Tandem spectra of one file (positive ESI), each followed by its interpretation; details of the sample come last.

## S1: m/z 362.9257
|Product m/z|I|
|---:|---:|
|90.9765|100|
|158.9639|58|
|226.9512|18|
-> Likely inorganic or metal-containing ion. Retention 463 s.

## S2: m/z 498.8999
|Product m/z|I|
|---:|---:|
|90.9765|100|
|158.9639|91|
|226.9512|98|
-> Probably not a sample metabolite as such: salt cluster ion, C7H3O10F6Na6+. Retention 465 s.

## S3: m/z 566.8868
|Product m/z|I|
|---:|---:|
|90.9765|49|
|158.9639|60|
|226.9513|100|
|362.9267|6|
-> Likely inorganic or metal-containing ion. Retention 465 s.

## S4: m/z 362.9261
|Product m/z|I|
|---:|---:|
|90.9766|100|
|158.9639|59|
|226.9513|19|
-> Likely inorganic or metal-containing ion. Retention 471 s.

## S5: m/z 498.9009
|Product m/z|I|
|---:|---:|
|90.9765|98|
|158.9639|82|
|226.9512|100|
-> Probably not a sample metabolite as such: salt cluster ion, C7H3O10F6Na6+. Retention 473 s.

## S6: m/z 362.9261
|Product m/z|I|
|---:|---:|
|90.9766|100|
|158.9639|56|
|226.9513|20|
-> Likely inorganic or metal-containing ion. Retention 476 s.

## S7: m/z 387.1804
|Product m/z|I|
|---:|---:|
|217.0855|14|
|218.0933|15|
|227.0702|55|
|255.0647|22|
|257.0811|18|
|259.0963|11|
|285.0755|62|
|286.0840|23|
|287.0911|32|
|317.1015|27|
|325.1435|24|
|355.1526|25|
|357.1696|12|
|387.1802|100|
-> Tentatively (+)Gomisin-M2, COc1cc2c(c(OC)c1OC)-c1c(cc3c(c1O)OCO3)CC(C)C(C)C2 or a related isomer (C22H26O6, [M+H]+). Likely class: Tannins. Retention 476 s.
Peak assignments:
m/z 217.0855 C13H13O3+
m/z 218.0933 C13H14O3+•
m/z 227.0702 C14H11O3+
m/z 255.0647 C15H11O4+
m/z 257.0811 C15H13O4+
m/z 259.0963 C15H15O4+
m/z 285.0755 C16H13O5+
m/z 286.0840 C16H14O5+•
m/z 287.0911 C16H15O5+
m/z 317.1015 C17H17O6+ (loss of C5H10)
m/z 325.1435 C20H21O4+ (loss of C2H6O2)
m/z 355.1526 C21H23O5+ (loss of CH4O)
m/z 357.1696 C21H25O5+ (loss of CH2O)
m/z 387.1802 C22H27O6+ (precursor)
Ranked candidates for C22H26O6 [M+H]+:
Gomisin L2, COc1c(O)cc2c(c1OC)-c1c(cc3c(c1OC)OCO3)CC(C)C(C)C2 18%
(+)Gomisin-M2, COc1cc2c(c(OC)c1OC)-c1c(cc3c(c1O)OCO3)CC(C)C(C)C2 10%
Schisanhenol B, COc1cc2c(c(O)c1OC)-c1c(cc3c(c1OC)OCO3)CC(C)C(C)C2 8%
other 64%

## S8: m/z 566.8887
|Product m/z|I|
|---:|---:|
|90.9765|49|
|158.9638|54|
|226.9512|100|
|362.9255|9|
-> Likely inorganic or metal-containing ion. Retention 478 s.

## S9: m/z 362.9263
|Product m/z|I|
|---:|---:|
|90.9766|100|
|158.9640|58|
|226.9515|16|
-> Probably not a sample metabolite as such: salt cluster ion, C5H5O10Na6+. Retention 481 s.

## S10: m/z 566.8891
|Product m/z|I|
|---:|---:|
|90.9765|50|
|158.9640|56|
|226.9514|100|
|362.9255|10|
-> Likely inorganic or metal-containing ion. Retention 484 s.

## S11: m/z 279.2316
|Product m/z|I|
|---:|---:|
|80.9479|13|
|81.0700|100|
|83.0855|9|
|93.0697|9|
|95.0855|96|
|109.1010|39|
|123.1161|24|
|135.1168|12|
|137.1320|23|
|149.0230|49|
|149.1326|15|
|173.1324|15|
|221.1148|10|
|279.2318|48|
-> Likely the lipid FA 18:3 (C18H30O2, [M+H]+). Retention 484 s.
Peak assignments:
m/z 81.0700 C6H9+
m/z 83.0855 C6H11+
m/z 93.0697 C7H9+
m/z 95.0855 C7H11+
m/z 109.1010 C8H13+
m/z 123.1161 C9H15+
m/z 135.1168 C10H15+
m/z 137.1320 C10H17+
m/z 149.1326 C11H17+
m/z 279.2318 C18H31O2+ (precursor)

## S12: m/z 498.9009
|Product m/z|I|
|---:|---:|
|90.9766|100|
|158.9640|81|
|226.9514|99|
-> Probably not a sample metabolite as such: salt cluster ion, C7H3O10F6Na6+. Retention 484 s.

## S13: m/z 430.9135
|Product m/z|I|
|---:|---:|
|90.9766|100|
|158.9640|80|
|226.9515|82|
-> Probably not a sample metabolite as such: salt cluster ion, C6H6O12Na7+. Retention 485 s.

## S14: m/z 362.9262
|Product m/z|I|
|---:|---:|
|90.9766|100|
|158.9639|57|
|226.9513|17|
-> Probably not a sample metabolite as such: salt cluster ion, C5H5O10Na6+. Retention 486 s.

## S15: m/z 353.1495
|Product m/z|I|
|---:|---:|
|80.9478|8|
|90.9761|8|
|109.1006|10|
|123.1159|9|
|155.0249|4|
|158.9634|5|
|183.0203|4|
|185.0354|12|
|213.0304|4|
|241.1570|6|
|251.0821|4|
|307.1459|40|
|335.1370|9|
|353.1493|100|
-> Ranked ion formulas (unconfirmed): C18H26O5P+ 0.53. If right, neutral C18H25O5P, [M+H]+. If C18H26O5P+: main product ions: 307.1459 C17H24O3P+, 251.0821 C13H16O3P+, 213.0304 C9H10O4P+, 185.0354 C8H10O3P+, 183.0203 C8H8O3P+, 123.1159 C9H15+, 109.1006 C8H13+. Retention 487 s.

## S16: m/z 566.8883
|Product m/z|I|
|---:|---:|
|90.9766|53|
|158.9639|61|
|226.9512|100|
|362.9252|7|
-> Likely inorganic or metal-containing ion. Retention 489 s.

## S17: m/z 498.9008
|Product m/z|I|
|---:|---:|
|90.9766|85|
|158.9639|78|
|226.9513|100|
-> Probably not a sample metabolite as such: salt cluster ion, C7H3O10F6Na6+. Retention 490 s.

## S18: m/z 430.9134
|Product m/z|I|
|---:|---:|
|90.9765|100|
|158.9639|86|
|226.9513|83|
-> Probably not a sample metabolite as such: salt cluster ion, C6H6O12Na7+. Retention 490 s.

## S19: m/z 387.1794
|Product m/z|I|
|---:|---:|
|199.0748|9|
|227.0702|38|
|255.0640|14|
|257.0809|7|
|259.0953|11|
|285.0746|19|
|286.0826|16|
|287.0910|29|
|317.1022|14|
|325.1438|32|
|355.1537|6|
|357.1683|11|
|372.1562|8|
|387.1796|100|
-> Tentatively (+)Gomisin-M2, COc1cc2c(c(OC)c1OC)-c1c(cc3c(c1O)OCO3)CC(C)C(C)C2 or a related isomer (C22H26O6, [M+H]+). Likely class: Tannins. Retention 491 s.
Peak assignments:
m/z 199.0748 C13H11O2+
m/z 227.0702 C14H11O3+
m/z 255.0640 C15H11O4+
m/z 257.0809 C15H13O4+
m/z 259.0953 C15H15O4+
m/z 285.0746 C16H13O5+
m/z 286.0826 C16H14O5+•
m/z 287.0910 C16H15O5+
m/z 317.1022 C17H17O6+ (loss of C5H10)
m/z 325.1438 C20H21O4+ (loss of C2H6O2)
m/z 355.1537 C21H23O5+ (loss of CH4O)
m/z 357.1683 C21H25O5+ (loss of CH2O)
m/z 372.1562 C21H24O6+•
m/z 387.1796 C22H27O6+ (precursor)
Ranked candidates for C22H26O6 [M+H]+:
Gomisin L2, COc1c(O)cc2c(c1OC)-c1c(cc3c(c1OC)OCO3)CC(C)C(C)C2 18%
(+)Gomisin-M2, COc1cc2c(c(OC)c1OC)-c1c(cc3c(c1O)OCO3)CC(C)C(C)C2 10%
Schisanhenol B, COc1cc2c(c(O)c1OC)-c1c(cc3c(c1OC)OCO3)CC(C)C(C)C2 8%
other 64%

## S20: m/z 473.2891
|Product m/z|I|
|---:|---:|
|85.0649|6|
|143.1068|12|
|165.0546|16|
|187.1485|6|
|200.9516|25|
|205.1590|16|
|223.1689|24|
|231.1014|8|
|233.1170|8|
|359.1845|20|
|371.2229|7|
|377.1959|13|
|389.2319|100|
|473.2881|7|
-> Ion C28H41O6+, likely [M+H]+ of C28H40O6; structure open. Retention 491 s.
Peak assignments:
m/z 85.0649 C5H9O+
m/z 143.1068 C8H15O2+
m/z 165.0546 C9H9O3+
m/z 187.1485 C14H19+
m/z 205.1590 C14H21O+
m/z 223.1689 C14H23O2+
m/z 231.1014 C14H15O3+
m/z 233.1170 C14H17O3+
m/z 359.1845 C21H27O5+
m/z 377.1959 C21H29O6+ (loss of C7H12)
m/z 389.2319 C23H33O5+ (loss of C5H8O)
m/z 473.2881 C28H41O6+ (precursor)
Ranked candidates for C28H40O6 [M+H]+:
Cochlioquinone b, CCC(C)C(=O)C(C)C1=CC(=O)C2=C(OC3(C)CCC4OC(C(C)(C)O)CCC4(C)C3C2)C1=O 30%
CCC(C)C(=O)C(C)C1=CC(=O)C2=C(OC3(C)CCC4OC(C)(C)C(O)CCC4(C)C3C2)C1=O 8%
other 62%

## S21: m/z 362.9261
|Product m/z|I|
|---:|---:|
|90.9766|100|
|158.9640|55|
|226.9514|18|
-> Likely inorganic or metal-containing ion. Retention 492 s.

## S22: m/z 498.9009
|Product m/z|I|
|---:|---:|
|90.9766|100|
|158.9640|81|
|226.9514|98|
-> Probably not a sample metabolite as such: salt cluster ion, C7H3O10F6Na6+. Retention 495 s.

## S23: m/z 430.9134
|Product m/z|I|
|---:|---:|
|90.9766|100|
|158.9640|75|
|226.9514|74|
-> Probably not a sample metabolite as such: salt cluster ion, C6H6O12Na7+. Retention 495 s.

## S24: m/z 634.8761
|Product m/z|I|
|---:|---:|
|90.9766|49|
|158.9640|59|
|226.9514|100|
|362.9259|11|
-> Likely inorganic or metal-containing ion. Retention 498 s.

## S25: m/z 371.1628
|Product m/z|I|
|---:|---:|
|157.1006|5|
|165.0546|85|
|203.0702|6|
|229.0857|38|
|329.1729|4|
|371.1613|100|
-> Ranked ion formulas (unconfirmed): C25H23O3+ 0.22. Retention 499 s.

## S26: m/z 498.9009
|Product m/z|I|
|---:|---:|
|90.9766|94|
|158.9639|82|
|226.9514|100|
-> Probably not a sample metabolite as such: salt cluster ion, C7H3O10F6Na6+. Retention 500 s.

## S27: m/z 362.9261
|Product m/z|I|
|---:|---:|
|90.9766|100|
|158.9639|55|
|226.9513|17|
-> Probably not a sample metabolite as such: salt cluster ion, C5H5O10Na6+. Retention 502 s.

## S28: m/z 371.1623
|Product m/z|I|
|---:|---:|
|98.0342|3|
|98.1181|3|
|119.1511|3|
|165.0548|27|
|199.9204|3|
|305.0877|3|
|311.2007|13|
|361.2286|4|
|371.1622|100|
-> Likely siloxane background ion. A better scan would help confirm this. Retention 504 s.

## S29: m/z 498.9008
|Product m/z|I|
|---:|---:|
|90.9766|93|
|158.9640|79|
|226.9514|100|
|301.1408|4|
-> Probably not a sample metabolite as such: salt cluster ion, C7H3O10F6Na6+. Retention 505 s.

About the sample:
Instrument: Q Exactive
Sample metadata: material: NIH natural product standard mixture; treatment: post-column sodium acetate
Data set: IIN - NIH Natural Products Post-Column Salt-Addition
Keywords: NIH Natural Product Library, MS/MS, Salt Adducts, Ion Identity Networking
Repository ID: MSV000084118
